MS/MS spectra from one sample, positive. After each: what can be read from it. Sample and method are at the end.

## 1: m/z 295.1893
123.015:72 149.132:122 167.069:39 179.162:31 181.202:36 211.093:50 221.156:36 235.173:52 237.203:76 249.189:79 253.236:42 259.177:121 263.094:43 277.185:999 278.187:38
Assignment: Ion formula probably C17H27O4+. Some main peaks are unassigned, so the spectrum may be mixed. It comes off at 7.2 min.

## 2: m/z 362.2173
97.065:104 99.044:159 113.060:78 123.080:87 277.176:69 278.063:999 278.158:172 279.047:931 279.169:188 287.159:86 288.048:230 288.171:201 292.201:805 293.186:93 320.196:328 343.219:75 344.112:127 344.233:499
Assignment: Ion formula probably C17H32NO7+. This spectrum alone may not be enough to confirm it. It comes off at 7.1 min.

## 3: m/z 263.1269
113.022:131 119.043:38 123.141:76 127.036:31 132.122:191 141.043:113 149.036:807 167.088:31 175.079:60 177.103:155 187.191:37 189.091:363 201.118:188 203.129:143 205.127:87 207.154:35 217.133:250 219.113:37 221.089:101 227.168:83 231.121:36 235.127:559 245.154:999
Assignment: Ion formula probably C15H19O4+. Some main peaks are unassigned, so the spectrum may be mixed. It comes off at 7.2 min.

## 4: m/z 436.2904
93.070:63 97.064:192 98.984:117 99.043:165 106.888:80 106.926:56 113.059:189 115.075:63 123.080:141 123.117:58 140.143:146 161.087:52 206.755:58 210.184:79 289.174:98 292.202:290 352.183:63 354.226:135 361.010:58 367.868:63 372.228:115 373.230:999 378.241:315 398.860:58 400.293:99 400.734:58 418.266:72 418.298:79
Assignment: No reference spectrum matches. No formula scored well. By mass alone: 140.143 C9H18N+, 123.117 C9H15+, 93.070 C7H9+. It comes off at 6.7 min.

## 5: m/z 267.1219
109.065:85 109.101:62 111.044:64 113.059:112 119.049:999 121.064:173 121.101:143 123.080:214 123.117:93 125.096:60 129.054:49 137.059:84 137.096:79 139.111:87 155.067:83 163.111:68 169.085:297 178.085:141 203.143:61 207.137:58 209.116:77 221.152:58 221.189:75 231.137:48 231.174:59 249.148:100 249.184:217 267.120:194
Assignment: Ion formula probably C14H19O5+. (p = 0.59). It comes off at 7.2 min.

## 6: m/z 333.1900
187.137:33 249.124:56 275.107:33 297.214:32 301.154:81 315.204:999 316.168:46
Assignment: Composition C17H25N4O3+; not identified further. This scan alone may not settle the call. Some main peaks are unassigned, so the spectrum may be mixed. It comes off at 6.5 min.

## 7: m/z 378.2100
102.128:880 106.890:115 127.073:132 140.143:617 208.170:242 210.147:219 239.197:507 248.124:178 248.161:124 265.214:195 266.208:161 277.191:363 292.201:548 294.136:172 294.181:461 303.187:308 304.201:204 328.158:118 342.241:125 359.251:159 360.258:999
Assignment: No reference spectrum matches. No formula scored well. By mass alone: 140.143 C9H18N+, 102.128 C6H16N+. It comes off at 7.5 min.

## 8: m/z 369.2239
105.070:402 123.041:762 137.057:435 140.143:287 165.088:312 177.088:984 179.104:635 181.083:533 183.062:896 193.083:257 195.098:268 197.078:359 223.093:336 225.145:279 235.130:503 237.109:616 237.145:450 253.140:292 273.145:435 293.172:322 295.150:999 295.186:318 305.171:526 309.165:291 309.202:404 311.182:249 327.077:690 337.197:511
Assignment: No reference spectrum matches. No formula scored well. Neutral losses: CH4O to 337.197, C2H4O2 to 309.202. By mass alone: 140.143 C9H18N+, 105.070 C8H9+. It comes off at 6.5 min.

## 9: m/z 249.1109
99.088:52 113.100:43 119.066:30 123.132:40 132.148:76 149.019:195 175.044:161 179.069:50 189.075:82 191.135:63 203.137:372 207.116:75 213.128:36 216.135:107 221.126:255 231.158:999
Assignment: Composition C14H17O4+; not identified further. This scan alone may not settle the call. Some main peaks are unassigned, so the spectrum may be mixed. It comes off at 7.0 min.

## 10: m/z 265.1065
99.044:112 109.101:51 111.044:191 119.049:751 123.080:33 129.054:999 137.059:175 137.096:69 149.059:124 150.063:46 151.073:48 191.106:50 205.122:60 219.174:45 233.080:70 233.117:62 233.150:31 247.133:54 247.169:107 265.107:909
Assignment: Ion formula probably C14H17O5+. (p = 0.65). It comes off at 7.4 min.
Structure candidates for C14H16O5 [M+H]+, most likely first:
- Cc1ccc(C(=O)OC2COC3C(O)COC23)cc1: 0.19
- Cc1ccccc1C(=O)OC1COC2C(O)COC12 (in silico): 0.03
- something else: 0.78

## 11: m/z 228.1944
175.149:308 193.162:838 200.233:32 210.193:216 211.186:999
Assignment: Ion formula probably C13H26NO2+. This scan alone may not settle the call. Some main peaks are unassigned, so the spectrum may be mixed. It comes off at 7.0 min.

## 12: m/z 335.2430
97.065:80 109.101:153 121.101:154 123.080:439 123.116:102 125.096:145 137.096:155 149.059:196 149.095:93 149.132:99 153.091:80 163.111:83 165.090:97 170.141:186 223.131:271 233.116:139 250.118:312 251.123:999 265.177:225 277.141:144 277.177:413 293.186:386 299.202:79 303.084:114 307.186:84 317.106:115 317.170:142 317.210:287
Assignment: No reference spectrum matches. No formula scored well. By mass alone: 123.116 C9H15+, 121.101 C9H13+, 109.101 C8H13+. It comes off at 7.3 min.

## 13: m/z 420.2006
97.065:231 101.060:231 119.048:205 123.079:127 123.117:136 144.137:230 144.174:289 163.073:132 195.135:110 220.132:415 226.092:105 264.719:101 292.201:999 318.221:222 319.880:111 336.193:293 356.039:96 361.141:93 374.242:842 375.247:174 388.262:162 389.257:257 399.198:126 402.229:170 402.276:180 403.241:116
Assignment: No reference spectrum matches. No formula scored well. By mass alone: 144.174 C9H22N+, 123.117 C9H15+. It comes off at 7.4 min.

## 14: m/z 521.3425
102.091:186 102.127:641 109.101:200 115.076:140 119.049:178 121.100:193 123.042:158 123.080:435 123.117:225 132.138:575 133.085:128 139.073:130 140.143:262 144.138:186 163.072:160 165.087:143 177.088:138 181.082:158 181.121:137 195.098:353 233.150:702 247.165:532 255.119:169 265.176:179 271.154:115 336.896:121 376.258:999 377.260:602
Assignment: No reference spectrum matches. No formula scored well. By mass alone: 140.143 C9H18N+, 132.138 C7H18NO+, 123.117 C9H15+, 109.101 C8H13+, 102.127 C6H16N+. It comes off at 7.5 min.

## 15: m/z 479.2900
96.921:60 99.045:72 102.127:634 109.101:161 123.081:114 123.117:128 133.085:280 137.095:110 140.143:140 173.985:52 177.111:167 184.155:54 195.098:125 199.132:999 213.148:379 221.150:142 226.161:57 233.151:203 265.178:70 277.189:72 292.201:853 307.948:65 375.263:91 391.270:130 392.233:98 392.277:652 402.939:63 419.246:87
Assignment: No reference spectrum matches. Ranked ion formulas (unconfirmed): C29H39N2O4+, score 0.37. By mass alone: 140.143 C9H18N+, 123.117 C9H15+, 123.081 C8H11O+, 109.101 C8H13+, 102.127 C6H16N+, 99.045 C5H7O2+. It comes off at 6.5 min.

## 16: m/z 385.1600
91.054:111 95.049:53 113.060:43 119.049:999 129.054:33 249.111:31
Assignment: Likely formula C22H24O6 ([M+H]+, ion C22H25O6+). Class: Benzene and substituted derivatives. (p = 0.85). It comes off at 7.5 min.
Structure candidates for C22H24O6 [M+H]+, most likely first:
- COC1CC(OC(=O)c2ccc(C)cc2)C(COC(=O)c2ccc(C)cc2)O1: 0.09
- COC1CC(OC(=O)c2ccc(C)cc2)C(OC(=O)c2ccc(C)cc2)CO1: 0.04
- something else: 0.87

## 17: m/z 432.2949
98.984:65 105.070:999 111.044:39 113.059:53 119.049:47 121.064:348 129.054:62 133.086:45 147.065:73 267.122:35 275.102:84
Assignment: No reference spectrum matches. Ranked ion formulas (unconfirmed): C22H42NO7+, score 0.32. By mass alone: 105.070 C8H9+. It comes off at 6.8 min.

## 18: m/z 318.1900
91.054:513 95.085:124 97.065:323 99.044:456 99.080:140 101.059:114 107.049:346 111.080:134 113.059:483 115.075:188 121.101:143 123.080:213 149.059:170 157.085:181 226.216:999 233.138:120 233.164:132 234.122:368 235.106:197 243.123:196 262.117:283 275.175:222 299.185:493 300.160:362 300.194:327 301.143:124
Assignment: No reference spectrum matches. No formula scored well. By mass alone: 121.101 C9H13+, 95.085 C7H11+, 91.054 C7H7+. Often a marker: 91.054 (benzyl or tropylium); isomers are possible. It comes off at 6.9 min.

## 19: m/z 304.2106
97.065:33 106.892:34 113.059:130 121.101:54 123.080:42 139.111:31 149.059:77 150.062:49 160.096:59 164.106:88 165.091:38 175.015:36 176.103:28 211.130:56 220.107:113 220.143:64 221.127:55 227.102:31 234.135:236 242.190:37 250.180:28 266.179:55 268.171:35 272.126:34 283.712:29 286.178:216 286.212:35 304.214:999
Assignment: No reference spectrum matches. Ranked ion formulas (unconfirmed): C15H30NO5+, score 0.41. Neutral losses: 3 H2O to 250.180. By mass alone: 121.101 C9H13+. It comes off at 7.0 min.

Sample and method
Source: Homo sapiens
Instrument: LTQ Orbitrap Velos
Time: 48 h
Material: primary lung fibroblasts
Method: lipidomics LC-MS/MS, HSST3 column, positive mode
Treatment: mock infection (control)
Data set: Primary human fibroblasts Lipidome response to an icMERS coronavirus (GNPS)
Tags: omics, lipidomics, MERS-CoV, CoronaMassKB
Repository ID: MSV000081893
